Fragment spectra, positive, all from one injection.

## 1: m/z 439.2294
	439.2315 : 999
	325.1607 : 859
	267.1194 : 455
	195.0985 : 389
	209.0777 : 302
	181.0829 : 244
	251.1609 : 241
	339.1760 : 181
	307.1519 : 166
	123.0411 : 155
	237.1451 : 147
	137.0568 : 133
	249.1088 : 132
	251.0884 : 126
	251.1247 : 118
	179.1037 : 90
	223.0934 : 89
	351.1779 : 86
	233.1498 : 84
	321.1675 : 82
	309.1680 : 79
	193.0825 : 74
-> Ranked ion formulas (unconfirmed): C21H36NaO8+ (score 0.18, explains 95%). Elutes at 5.7 min.

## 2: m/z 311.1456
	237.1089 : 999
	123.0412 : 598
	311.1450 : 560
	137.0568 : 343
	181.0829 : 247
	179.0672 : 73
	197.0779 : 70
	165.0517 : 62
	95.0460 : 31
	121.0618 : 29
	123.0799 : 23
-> Likely formula C14H24O6 ([M+Na]+, ion C14H24NaO6+). This scan alone may not settle the call. Elutes at 5.7 min.
Peak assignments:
137.0568 C6H10NaO2+
165.0517 C7H10NaO3+
179.0672 C8H12NaO3+
181.0829 C8H14NaO3+
197.0779 C8H14NaO4+
237.1089 C11H18NaO4+ (C3H6O2 lost)
311.1450 C14H24NaO6+ (precursor)

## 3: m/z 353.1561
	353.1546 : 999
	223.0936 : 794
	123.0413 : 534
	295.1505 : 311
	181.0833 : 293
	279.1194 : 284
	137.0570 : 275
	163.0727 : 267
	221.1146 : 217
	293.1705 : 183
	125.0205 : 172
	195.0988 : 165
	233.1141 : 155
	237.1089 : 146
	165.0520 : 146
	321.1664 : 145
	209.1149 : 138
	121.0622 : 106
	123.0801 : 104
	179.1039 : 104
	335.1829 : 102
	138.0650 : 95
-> Likely formula C16H26O7 ([M+Na]+, ion C16H26NaO7+). Elutes at 5.7 min.
Peak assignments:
121.0622 C6H10NaO+
123.0801 C8H11O+
125.0205 C4H6NaO3+
137.0570 C6H10NaO2+
163.0727 C8H12NaO2+
165.0520 C7H10NaO3+
179.1039 C9H16NaO2+
181.0833 C8H14NaO3+
195.0988 C9H16NaO3+
209.1149 C10H18NaO3+
221.1146 C11H18NaO3+
223.0936 C10H16NaO4+
233.1141 C12H18NaO3+
237.1089 C11H18NaO4+
279.1194 C13H20NaO5+ (C3H6O2 lost)
295.1505 C14H24NaO5+ (C2H2O2 lost)
353.1546 C16H26NaO7+ (precursor)

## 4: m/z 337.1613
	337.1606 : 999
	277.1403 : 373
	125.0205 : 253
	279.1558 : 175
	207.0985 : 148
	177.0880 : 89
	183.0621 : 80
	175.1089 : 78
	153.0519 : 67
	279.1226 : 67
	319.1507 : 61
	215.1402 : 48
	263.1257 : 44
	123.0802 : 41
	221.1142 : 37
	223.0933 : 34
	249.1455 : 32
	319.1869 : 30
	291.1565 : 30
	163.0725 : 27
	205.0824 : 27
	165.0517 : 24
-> Likely formula C16H26O6 ([M+Na]+, ion C16H26NaO6+). Elutes at 5.7 min.
Peak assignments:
123.0802 C8H11O+
125.0205 C4H6NaO3+
153.0519 C6H10NaO3+
163.0725 C8H12NaO2+
165.0517 C7H10NaO3+
175.1089 C10H16NaO+
177.0880 C9H14NaO2+
183.0621 C7H12NaO4+
205.0824 C10H14NaO3+
207.0985 C10H16NaO3+
215.1402 C13H20NaO+
221.1142 C11H18NaO3+
223.0933 C10H16NaO4+
249.1455 C13H22NaO3+ (C3H4O3 lost)
277.1403 C14H22NaO4+ (C2H4O2 lost)
279.1558 C14H24NaO4+ (C2H2O2 lost)
291.1565 C15H24NaO4+ (CH2O2 lost)
319.1507 C16H24NaO5+ (H2O lost)
337.1606 C16H26NaO6+ (precursor)

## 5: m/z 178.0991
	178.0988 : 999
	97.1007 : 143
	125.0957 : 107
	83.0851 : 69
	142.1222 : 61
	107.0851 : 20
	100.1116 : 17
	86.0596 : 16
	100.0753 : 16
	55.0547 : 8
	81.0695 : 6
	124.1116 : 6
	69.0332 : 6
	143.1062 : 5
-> Tentatively 8-chlorooctanamide, NC(=O)CCCCCCCCl (C8H16ClNO, [M+H]+). Class: Fatty Acyls. Elutes at 5.7 min.
Chance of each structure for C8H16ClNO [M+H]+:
8-chlorooctanamide, NC(=O)CCCCCCCCl (64%)
something else (36%)
Peak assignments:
55.0547 C4H7+
81.0695 C6H9+ (C2H8ClNO lost)
83.0851 C6H11+ (C2H6ClNO lost)
86.0596 C4H8NO+ (C4H9Cl lost)
97.1007 C7H13+ (CH4ClNO lost)
100.0753 C5H10NO+ (C3H7Cl lost)
100.1116 C6H14N+ (C2H3ClO lost)
124.1116 C8H14N+ (H3ClO lost)
142.1222 C8H16NO+ (HCl lost)
178.0988 C8H17ClNO+ (precursor)

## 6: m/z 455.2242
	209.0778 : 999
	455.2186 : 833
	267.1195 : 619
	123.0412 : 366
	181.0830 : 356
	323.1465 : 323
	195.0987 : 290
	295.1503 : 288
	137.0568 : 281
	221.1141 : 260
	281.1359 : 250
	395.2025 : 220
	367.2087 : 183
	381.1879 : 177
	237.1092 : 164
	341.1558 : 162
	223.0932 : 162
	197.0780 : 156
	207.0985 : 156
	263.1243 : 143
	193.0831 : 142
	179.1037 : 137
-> Ranked ion formulas (unconfirmed): C21H36NaO9+ (score 0.23, explains 94%). Precursor loses C2H4O2 to 395.2025. Elutes at 5.8 min.

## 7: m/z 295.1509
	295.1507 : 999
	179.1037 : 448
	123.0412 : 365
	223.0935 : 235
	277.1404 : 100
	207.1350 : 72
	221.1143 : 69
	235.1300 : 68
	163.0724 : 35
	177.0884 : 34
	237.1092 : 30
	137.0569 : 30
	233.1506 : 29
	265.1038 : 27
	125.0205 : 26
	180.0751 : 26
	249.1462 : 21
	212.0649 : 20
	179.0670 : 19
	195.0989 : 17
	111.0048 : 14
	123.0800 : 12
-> Tentative composition C14H24NaO5+. Elutes at 5.8 min.
Peak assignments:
125.0205 C4H6NaO3+
137.0569 C6H10NaO2+
163.0724 C8H12NaO2+
177.0884 C9H14NaO2+
179.0670 C8H12NaO3+
179.1037 C9H16NaO2+
207.1350 C11H20NaO2+ (C3H4O3 lost)
221.1143 C11H18NaO3+ (C3H6O2 lost)
223.0935 C10H16NaO4+ (C4H8O lost)
233.1506 C13H22NaO2+ (CH2O3 lost)
235.1300 C12H20NaO3+ (C2H4O2 lost)
237.1092 C11H18NaO4+ (C3H6O lost)
265.1038 C12H18NaO5+ (C2H6 lost)
277.1404 C14H22NaO4+ (H2O lost)
295.1507 C14H24NaO5+ (precursor)

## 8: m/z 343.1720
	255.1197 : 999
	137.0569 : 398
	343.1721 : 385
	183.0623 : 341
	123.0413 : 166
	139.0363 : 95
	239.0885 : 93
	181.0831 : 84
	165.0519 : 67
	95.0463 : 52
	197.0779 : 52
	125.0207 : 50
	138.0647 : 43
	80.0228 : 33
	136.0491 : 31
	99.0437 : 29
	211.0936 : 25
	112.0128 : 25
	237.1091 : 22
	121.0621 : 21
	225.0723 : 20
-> Likely formula C15H28O7 ([M+Na]+, ion C15H28NaO7+). Elutes at 5.8 min.
Peak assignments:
95.0463 C4H8NaO+
125.0207 C4H6NaO3+
137.0569 C6H10NaO2+
139.0363 C5H8NaO3+
165.0519 C7H10NaO3+
181.0831 C8H14NaO3+
183.0623 C7H12NaO4+
197.0779 C8H14NaO4+
239.0885 C10H16NaO5+
255.1197 C11H20NaO5+ (C4H8O2 lost)
343.1721 C15H28NaO7+ (precursor)

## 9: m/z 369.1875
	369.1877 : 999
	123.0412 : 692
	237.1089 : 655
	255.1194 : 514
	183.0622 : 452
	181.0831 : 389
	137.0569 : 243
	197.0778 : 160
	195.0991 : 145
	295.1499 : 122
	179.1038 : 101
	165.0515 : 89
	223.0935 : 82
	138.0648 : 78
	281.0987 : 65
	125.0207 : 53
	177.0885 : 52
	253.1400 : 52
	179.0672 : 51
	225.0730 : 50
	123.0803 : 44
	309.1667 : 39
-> Likely formula C17H30O7 ([M+Na]+, ion C17H30NaO7+). Elutes at 5.9 min.
Peak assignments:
123.0803 C8H11O+
125.0207 C4H6NaO3+
137.0569 C6H10NaO2+
165.0515 C7H10NaO3+
177.0885 C9H14NaO2+
179.0672 C8H12NaO3+
179.1038 C9H16NaO2+
181.0831 C8H14NaO3+
183.0622 C7H12NaO4+
195.0991 C9H16NaO3+
197.0778 C8H14NaO4+
223.0935 C10H16NaO4+
225.0730 C9H14NaO5+
237.1089 C11H18NaO4+
253.1400 C12H22NaO4+
255.1194 C11H20NaO5+
281.0987 C12H18NaO6+ (C5H12O lost)
295.1499 C14H24NaO5+ (C3H6O2 lost)
309.1667 C15H26NaO5+ (C2H4O2 lost)
369.1877 C17H30NaO7+ (precursor)

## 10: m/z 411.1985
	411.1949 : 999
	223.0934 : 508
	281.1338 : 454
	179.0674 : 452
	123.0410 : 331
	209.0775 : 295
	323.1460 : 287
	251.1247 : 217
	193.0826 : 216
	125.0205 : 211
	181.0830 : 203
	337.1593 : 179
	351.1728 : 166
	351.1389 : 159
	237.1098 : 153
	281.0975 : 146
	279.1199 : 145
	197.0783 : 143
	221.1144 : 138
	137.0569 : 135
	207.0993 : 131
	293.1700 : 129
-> Unassigned. Elutes at 5.9 min.

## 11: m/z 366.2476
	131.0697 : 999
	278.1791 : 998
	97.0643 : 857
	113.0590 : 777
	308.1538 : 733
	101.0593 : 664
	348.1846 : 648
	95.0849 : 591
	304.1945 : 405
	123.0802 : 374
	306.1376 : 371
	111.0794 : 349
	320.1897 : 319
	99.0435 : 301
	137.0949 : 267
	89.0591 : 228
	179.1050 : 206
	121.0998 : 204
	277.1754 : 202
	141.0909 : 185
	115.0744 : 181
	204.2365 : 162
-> Tentative composition C17H36NO7+. This spectrum alone may not be enough to confirm it. Elutes at 5.9 min.
Peak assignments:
89.0591 C4H9O2+
95.0849 C7H11+
97.0643 C6H9O+
99.0435 C5H7O2+
101.0593 C5H9O2+
111.0794 C7H11O+
113.0590 C6H9O2+
115.0744 C6H11O2+
121.0998 C9H13+
123.0802 C8H11O+
131.0697 C6H11O3+
137.0949 C9H13O+
141.0909 C8H13O2+

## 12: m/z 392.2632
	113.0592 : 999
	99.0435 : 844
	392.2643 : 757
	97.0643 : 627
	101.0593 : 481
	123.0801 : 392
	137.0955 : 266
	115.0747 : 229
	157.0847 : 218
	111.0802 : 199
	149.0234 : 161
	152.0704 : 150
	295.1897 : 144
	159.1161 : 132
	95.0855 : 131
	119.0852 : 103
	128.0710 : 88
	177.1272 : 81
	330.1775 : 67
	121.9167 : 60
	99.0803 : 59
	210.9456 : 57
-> Tentative composition C19H38NO7+. Elutes at 6.0 min.
Peak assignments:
95.0855 C7H11+
97.0643 C6H9O+
99.0435 C5H7O2+
99.0803 C6H11O+
101.0593 C5H9O2+
111.0802 C7H11O+
113.0592 C6H9O2+
115.0747 C6H11O2+
119.0852 C9H11+
123.0801 C8H11O+
137.0955 C9H13O+
149.0234 C8H5O3+
152.0704 C8H10NO2+
157.0847 C8H13O3+
159.1161 C12H15+
177.1272 C12H17O+
295.1897 C17H27O4+ (C2H11NO3 lost)
392.2643 C19H38NO7+ (precursor)

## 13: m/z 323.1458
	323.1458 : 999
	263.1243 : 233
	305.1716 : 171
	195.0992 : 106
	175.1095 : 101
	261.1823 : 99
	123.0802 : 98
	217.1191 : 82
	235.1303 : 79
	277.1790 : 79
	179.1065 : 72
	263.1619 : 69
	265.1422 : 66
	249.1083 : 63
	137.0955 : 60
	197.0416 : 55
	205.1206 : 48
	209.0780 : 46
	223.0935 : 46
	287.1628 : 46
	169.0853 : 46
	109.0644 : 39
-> Tentative composition C15H24NaO6+. This scan alone may not settle the call. Elutes at 6.1 min.
Peak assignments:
109.0644 C7H9O+
123.0802 C8H11O+
137.0955 C9H13O+
169.0853 C9H13O3+
175.1095 C10H16NaO+
179.1065 C11H15O2+
195.0992 C9H16NaO3+
197.0416 C7H10NaO5+
205.1206 C13H17O2+
209.0780 C9H14NaO4+
217.1191 C12H18NaO2+
223.0935 C10H16NaO4+
235.1303 C12H20NaO3+ (C3H4O3 lost)
249.1083 C12H18NaO4+ (C3H6O2 lost)
263.1243 C13H20NaO4+ (C2H4O2 lost)
265.1422 C15H21O4+ (H3NaO2 lost)
323.1458 C15H24NaO6+ (precursor)

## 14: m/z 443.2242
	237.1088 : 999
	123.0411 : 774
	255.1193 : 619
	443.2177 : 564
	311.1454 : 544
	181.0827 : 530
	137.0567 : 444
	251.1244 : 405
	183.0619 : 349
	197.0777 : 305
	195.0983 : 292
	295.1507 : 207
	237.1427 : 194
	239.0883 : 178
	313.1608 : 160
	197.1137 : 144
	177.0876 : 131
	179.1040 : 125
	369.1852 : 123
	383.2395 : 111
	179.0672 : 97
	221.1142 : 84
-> Ranked ion formulas (unconfirmed): C20H36NaO9+ (score 0.19, explains 93%). Elutes at 6.2 min.

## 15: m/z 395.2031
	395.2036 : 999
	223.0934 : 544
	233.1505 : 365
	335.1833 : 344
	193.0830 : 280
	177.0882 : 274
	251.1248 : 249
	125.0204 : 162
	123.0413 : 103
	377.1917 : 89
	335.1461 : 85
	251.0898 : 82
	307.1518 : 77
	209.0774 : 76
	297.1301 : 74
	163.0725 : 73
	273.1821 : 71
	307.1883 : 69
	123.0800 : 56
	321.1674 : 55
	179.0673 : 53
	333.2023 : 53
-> Likely formula C19H32O7 ([M+Na]+, ion C19H32NaO7+). Elutes at 6.2 min.
Peak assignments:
123.0800 C8H11O+
125.0204 C4H6NaO3+
163.0725 C8H12NaO2+
177.0882 C9H14NaO2+
179.0673 C8H12NaO3+
193.0830 C9H14NaO3+
209.0774 C9H14NaO4+
223.0934 C10H16NaO4+
233.1505 C13H22NaO2+
251.1248 C12H20NaO4+
273.1821 C16H26NaO2+
297.1301 C13H22NaO6+ (C6H10O lost)
307.1883 C18H27O4+ (CH5NaO3 lost)
321.1674 C18H25O5+ (CH7NaO2 lost)
333.2023 C18H30NaO4+ (CH2O3 lost)
335.1461 C16H24NaO6+ (C3H8O lost)
335.1833 C19H27O5+ (H5NaO2 lost)
377.1917 C19H30NaO6+ (H2O lost)
395.2036 C19H32NaO7+ (precursor)

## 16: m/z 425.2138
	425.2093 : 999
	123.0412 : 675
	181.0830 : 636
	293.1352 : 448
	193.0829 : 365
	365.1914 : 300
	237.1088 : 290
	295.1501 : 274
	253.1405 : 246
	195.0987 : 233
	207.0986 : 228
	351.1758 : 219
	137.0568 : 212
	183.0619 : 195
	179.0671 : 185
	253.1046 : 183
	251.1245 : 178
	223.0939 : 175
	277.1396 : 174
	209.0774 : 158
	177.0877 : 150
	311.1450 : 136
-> Ranked ion formulas (unconfirmed): C20H34NaO8+ (score 0.26, explains 100%). Precursor loses C2H4O2 to 365.1914. Elutes at 6.2 min.

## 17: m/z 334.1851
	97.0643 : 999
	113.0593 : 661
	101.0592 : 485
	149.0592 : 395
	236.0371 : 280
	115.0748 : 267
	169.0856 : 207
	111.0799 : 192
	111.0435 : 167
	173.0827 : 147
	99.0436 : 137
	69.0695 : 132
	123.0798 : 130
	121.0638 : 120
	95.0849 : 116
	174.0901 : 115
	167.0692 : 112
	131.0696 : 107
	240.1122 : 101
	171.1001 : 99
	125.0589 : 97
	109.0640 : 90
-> Likely formula C15H24O7 ([M+NH4]+, ion C15H28NO7+). Elutes at 6.2 min.
Chance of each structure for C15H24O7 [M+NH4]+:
CC1(C)OCC(C2OC(C)(C)OC2C2OC(C)(C)OC2=O)O1 (11%)
something else (89%)
Peak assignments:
69.0695 C5H9+
95.0849 C7H11+
97.0643 C6H9O+
99.0436 C5H7O2+
101.0592 C5H9O2+
109.0640 C7H9O+
111.0435 C6H7O2+
111.0799 C7H11O+
113.0593 C6H9O2+
115.0748 C6H11O2+
121.0638 C8H9O+
123.0798 C8H11O+
125.0589 C7H9O2+
131.0696 C6H11O3+
149.0592 C9H9O2+
167.0692 C9H11O3+
169.0856 C9H13O3+
171.1001 C9H15O3+
173.0827 C11H11NO+•
174.0901 C11H12NO+

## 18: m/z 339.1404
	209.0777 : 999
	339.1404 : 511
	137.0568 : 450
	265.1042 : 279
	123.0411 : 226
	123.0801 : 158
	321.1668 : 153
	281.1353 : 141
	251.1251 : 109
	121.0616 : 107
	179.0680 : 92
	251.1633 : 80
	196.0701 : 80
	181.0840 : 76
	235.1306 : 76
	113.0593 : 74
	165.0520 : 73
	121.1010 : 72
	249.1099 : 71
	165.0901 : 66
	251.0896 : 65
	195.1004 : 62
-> Likely formula C15H24O7 ([M+Na]+, ion C15H24NaO7+). Elutes at 6.2 min.
Peak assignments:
113.0593 C6H9O2+
121.0616 C6H10NaO+
121.1010 C9H13+
123.0801 C8H11O+
137.0568 C6H10NaO2+
165.0520 C7H10NaO3+
165.0901 C10H13O2+
179.0680 C8H12NaO3+
195.1004 C11H15O3+
209.0777 C9H14NaO4+
235.1306 C12H20NaO3+
251.0896 C13H15O5+ (C2H9NaO2 lost)
251.1251 C12H20NaO4+ (C3H4O3 lost)
265.1042 C12H18NaO5+ (C3H6O2 lost)
281.1353 C13H22NaO5+ (C2H2O2 lost)
339.1404 C15H24NaO7+ (precursor)

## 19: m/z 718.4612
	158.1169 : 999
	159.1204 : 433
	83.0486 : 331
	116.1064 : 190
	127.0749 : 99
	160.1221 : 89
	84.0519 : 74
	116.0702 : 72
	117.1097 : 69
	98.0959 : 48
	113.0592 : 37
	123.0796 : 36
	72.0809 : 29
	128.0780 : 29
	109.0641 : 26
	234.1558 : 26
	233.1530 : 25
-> Tentative composition C39H64N3O9+. Elutes at 6.3 min.
Peak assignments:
83.0486 C5H7O+
98.0959 C6H12N+
116.0702 C5H10NO2+
116.1064 C6H14NO+
127.0749 C7H11O2+
158.1169 C8H16NO2+

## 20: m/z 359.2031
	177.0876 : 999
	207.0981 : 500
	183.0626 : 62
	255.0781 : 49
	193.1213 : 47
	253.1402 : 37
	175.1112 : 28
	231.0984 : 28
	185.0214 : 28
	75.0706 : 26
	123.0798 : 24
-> The ion is C14H27N6O5+. Class: Organonitrogen compounds. This scan alone may not settle the call. Elutes at 6.3 min.
Chance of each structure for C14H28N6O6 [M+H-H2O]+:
COCN(CO)c1nc(N(COC)COC)nc(N(COC)COC)n1 (30%)
something else (70%)
Peak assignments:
177.0876 C7H9N6+

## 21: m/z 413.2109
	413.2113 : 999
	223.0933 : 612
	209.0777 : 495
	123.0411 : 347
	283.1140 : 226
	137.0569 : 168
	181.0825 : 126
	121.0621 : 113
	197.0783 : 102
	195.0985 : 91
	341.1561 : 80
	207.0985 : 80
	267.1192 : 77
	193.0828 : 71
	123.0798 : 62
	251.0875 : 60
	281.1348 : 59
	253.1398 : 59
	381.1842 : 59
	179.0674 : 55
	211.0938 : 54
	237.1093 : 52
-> By mass alone: 123.0798 C8H11O+. Elutes at 6.3 min.

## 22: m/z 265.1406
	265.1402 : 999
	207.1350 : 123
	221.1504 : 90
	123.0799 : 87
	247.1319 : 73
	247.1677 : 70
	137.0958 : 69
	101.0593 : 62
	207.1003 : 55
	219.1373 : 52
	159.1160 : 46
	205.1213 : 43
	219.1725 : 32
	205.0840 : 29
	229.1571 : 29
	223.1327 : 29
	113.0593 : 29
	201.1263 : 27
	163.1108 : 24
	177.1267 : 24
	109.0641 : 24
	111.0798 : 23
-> Likely formula C13H22O4 ([M+Na]+, ion C13H22NaO4+). Elutes at 6.4 min.
Peak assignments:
101.0593 C5H9O2+
109.0641 C7H9O+
111.0798 C7H11O+
113.0593 C6H9O2+
123.0799 C8H11O+
137.0958 C9H13O+
159.1160 C12H15+
163.1108 C11H15O+
177.1267 C12H17O+ (CH5NaO3 lost)
205.1213 C13H17O2+ (H5NaO2 lost)
207.1350 C11H20NaO2+ (C2H2O2 lost)
221.1504 C12H22NaO2+ (CO2 lost)
223.1327 C13H19O3+ (H3NaO lost)
265.1402 C13H22NaO4+ (precursor)

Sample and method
MS platform: LTQ Orbitrap Elite
Study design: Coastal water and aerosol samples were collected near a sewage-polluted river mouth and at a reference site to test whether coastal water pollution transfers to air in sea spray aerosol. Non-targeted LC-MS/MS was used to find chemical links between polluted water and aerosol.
Sample metadata: run type: standard; material: sea spray aerosol on filter
Data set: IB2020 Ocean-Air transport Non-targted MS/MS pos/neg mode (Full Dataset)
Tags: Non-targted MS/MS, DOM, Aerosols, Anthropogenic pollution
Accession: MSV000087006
